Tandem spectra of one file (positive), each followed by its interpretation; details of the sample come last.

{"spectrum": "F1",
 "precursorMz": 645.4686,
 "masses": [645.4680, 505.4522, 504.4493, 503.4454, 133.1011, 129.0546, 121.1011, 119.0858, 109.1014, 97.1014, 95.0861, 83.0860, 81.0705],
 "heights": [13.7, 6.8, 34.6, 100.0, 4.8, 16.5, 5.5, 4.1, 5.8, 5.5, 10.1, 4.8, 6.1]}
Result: Best ion formula, uncertain: C37H66NaO7+. RT 1048 s.
Assigned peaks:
m/z 81.0705 C6H9+
m/z 83.0860 C6H11+
m/z 95.0861 C7H11+
m/z 97.1014 C7H13+
m/z 109.1014 C8H13+
m/z 119.0858 C9H11+
m/z 121.1011 C9H13+
m/z 129.0546 C6H9O3+
m/z 133.1011 C10H13+
m/z 645.4680 C37H66NaO7+ precursor

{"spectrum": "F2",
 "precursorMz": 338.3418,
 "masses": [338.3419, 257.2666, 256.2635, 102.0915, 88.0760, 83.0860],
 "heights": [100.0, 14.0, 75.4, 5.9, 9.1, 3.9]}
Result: [M+H]+ of C22H43NO; probably N-cyclohexylhexadecanamide, CCCCCCCCCCCCCCCC(=O)NC1CCCCC1 or a near isomer. RT 991 s.
Candidates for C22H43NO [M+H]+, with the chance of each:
N-cyclohexylhexadecanamide, CCCCCCCCCCCCCCCC(=O)NC1CCCCC1 0.75
none of these 0.25
Assigned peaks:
m/z 83.0860 C6H11+
m/z 88.0760 C4H10NO+
m/z 102.0915 C5H12NO+
m/z 256.2635 C16H34NO+
m/z 338.3419 C22H44NO+ precursor

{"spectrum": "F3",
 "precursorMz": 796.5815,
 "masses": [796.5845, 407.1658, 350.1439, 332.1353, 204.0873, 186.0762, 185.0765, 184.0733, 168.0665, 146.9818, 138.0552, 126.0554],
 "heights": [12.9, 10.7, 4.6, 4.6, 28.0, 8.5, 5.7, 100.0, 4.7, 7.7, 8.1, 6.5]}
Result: Best ion formula, uncertain: C45H83NO8P+. RT 990 s.
Assigned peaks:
m/z 126.0554 C6H8NO2+
m/z 138.0552 C7H8NO2+
m/z 168.0665 C8H10NO3+
m/z 184.0733 C5H15NO4P+
m/z 204.0873 C8H14NO5+
m/z 796.5845 C45H83NO8P+ precursor

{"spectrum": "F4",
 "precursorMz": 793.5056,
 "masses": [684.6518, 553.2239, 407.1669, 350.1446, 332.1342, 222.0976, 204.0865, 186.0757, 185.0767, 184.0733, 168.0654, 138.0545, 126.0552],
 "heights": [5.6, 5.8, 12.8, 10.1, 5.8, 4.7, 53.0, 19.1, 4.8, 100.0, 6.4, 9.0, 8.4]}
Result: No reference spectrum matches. No confident formula. Small ions: 168.0654 C8H10NO3+, 126.0552 C6H8NO2+. RT 984 s.

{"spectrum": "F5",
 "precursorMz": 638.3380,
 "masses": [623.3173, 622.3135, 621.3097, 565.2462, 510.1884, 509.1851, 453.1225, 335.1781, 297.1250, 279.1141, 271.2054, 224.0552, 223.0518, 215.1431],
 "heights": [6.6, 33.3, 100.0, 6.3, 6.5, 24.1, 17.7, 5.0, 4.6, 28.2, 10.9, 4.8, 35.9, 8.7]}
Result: Best ion formula, uncertain: C33H54NO7P2+. RT 1024 s.
Candidates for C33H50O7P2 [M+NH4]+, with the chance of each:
CC(C)(C)c1ccc(OP2OCC3(CO2)COP(=O)(Oc2ccc(C(C)(C)C)cc2C(C)(C)C)OC3)c(C(C)(C)C)c1 0.45
none of these 0.55
Assigned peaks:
m/z 215.1431 C15H19O+
m/z 223.0518 C11H12O3P+
m/z 271.2054 C19H27O+
m/z 279.1141 C15H20O3P+
m/z 297.1250 C15H22O4P+
m/z 335.1781 C19H28O3P+
m/z 453.1225 C21H27O7P2+
m/z 509.1851 C25H35O7P2+
m/z 565.2462 C29H43O7P2+
m/z 621.3097 C33H51O7P2+

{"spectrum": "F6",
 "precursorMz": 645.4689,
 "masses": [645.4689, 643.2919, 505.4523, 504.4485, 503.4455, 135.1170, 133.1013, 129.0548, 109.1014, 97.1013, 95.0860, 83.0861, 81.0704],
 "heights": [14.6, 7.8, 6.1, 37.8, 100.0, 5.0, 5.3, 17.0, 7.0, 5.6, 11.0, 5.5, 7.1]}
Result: Best ion formula, uncertain: C37H66NaO7+. RT 1046 s.
Assigned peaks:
m/z 81.0704 C6H9+
m/z 83.0861 C6H11+
m/z 95.0860 C7H11+
m/z 97.1013 C7H13+
m/z 109.1014 C8H13+
m/z 129.0548 C6H9O3+
m/z 133.1013 C10H13+
m/z 135.1170 C10H15+
m/z 645.4689 C37H66NaO7+ precursor

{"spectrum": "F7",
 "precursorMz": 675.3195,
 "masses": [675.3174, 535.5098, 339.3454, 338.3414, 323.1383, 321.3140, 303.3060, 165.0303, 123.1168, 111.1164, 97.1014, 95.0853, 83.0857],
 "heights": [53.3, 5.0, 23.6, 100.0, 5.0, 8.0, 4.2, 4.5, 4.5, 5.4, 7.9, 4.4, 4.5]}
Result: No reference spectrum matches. No confident formula. Small ions: 111.1164 C8H15+, 97.1014 C7H13+. RT 1010 s.

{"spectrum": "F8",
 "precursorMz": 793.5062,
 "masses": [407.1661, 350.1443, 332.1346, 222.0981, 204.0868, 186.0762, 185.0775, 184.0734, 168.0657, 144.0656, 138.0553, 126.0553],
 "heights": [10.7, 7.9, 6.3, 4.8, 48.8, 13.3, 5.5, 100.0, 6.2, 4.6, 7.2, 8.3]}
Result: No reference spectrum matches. No confident formula. Small ions: 168.0657 C8H10NO3+, 138.0553 C7H8NO2+, 126.0553 C6H8NO2+. RT 986 s.

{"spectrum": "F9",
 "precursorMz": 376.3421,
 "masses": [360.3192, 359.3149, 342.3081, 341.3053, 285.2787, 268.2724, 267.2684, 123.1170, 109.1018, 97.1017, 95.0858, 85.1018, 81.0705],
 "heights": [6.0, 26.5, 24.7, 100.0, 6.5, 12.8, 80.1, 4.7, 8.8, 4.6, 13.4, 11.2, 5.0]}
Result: Likely the lipid MG 18:0 (C21H42O4, [M+NH4]+). RT 934 s.
Assigned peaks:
m/z 81.0705 C6H9+
m/z 85.1018 C6H13+
m/z 95.0858 C7H11+
m/z 97.1017 C7H13+
m/z 109.1018 C8H13+
m/z 123.1170 C9H15+
m/z 267.2684 C18H35O+
m/z 285.2787 C18H37O2+
m/z 341.3053 C21H41O3+
m/z 359.3149 C21H43O4+

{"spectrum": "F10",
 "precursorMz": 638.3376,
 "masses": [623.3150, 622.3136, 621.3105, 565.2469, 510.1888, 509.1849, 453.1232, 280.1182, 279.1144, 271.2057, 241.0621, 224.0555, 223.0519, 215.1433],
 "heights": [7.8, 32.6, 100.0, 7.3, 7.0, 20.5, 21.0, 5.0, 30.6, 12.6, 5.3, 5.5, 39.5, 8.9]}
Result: Best ion formula, uncertain: C33H54NO7P2+. RT 1022 s.
Candidates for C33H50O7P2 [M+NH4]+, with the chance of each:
CC(C)(C)c1ccc(OP2OCC3(CO2)COP(=O)(Oc2ccc(C(C)(C)C)cc2C(C)(C)C)OC3)c(C(C)(C)C)c1 0.45
none of these 0.55
Assigned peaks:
m/z 215.1433 C15H19O+
m/z 223.0519 C11H12O3P+
m/z 241.0621 C11H14O4P+
m/z 271.2057 C19H27O+
m/z 279.1144 C15H20O3P+
m/z 453.1232 C21H27O7P2+
m/z 509.1849 C25H35O7P2+
m/z 565.2469 C29H43O7P2+
m/z 621.3105 C33H51O7P2+

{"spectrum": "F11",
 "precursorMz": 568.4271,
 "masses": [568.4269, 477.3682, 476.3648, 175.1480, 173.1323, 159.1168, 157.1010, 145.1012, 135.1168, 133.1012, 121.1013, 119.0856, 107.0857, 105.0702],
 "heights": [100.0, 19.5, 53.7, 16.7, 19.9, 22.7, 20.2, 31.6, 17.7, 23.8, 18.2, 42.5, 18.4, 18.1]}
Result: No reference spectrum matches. Ranked ion formulas (unconfirmed): C36H59NO2P+ 0.11. Small ions: 173.1323 C13H17+, 159.1168 C12H15+, 157.1010 C12H13+, 145.1012 C11H13+, 135.1168 C10H15+, 133.1012 C10H13+, 121.1013 C9H13+, 119.0856 C9H11+, 107.0857 C8H11+, 105.0702 C8H9+. RT 1001 s.

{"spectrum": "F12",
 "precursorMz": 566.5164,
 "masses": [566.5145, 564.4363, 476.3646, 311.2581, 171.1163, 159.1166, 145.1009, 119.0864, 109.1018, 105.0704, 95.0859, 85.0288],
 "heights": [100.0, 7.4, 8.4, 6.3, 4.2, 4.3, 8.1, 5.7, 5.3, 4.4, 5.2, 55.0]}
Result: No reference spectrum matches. No confident formula. Small ions: 171.1163 C13H15+, 159.1166 C12H15+, 145.1009 C11H13+, 109.1018 C8H13+, 105.0704 C8H9+, 95.0859 C7H11+, 85.0288 C4H5O2+. RT 1058 s.

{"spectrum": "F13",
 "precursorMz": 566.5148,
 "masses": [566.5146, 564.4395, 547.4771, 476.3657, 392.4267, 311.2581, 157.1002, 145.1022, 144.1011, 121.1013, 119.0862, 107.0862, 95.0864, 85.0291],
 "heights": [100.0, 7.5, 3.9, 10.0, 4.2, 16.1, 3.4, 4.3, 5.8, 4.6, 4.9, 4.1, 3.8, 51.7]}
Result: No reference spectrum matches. Ranked ion formulas (unconfirmed): C35H68NO4+ 0.41. Small ions: 121.1013 C9H13+, 119.0862 C9H11+, 107.0862 C8H11+. RT 1060 s.

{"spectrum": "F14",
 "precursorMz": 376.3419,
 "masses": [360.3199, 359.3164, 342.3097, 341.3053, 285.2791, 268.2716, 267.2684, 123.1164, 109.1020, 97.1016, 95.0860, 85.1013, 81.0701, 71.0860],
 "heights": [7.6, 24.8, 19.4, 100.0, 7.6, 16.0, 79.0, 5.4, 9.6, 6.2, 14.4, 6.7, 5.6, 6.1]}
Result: Likely the lipid MG 18:0 (C21H42O4, [M+NH4]+). RT 935 s.
Assigned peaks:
m/z 71.0860 C5H11+
m/z 81.0701 C6H9+
m/z 85.1013 C6H13+
m/z 95.0860 C7H11+
m/z 97.1016 C7H13+
m/z 109.1020 C8H13+
m/z 123.1164 C9H15+
m/z 267.2684 C18H35O+
m/z 285.2791 C18H37O2+
m/z 341.3053 C21H41O3+
m/z 359.3164 C21H43O4+

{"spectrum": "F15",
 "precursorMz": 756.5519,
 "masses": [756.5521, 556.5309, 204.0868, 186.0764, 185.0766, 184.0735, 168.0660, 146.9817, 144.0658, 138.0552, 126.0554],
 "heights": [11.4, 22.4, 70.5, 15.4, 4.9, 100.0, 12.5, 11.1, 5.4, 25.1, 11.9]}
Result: Ion C42H79NO8P+, likely [M+H]+ of C42H78NO8P; structure open. A better scan would help confirm this. RT 1060 s.
Assigned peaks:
m/z 126.0554 C6H8NO2+
m/z 138.0552 C7H8NO2+
m/z 144.0658 C6H10NO3+
m/z 168.0660 C8H10NO3+
m/z 184.0735 C5H15NO4P+
m/z 204.0868 C8H14NO5+
m/z 556.5309 C34H70NO4+
m/z 756.5521 C42H79NO8P+ precursor

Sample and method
Source: Aplysina (sponge)
Sample: extract: dichloromethane-methanol (1:1); setting: Florida Keys; method: C18 reversed phase, positive ESI, Bruker ImpactII Qq-TOF; material: frozen sponge tissue
Title: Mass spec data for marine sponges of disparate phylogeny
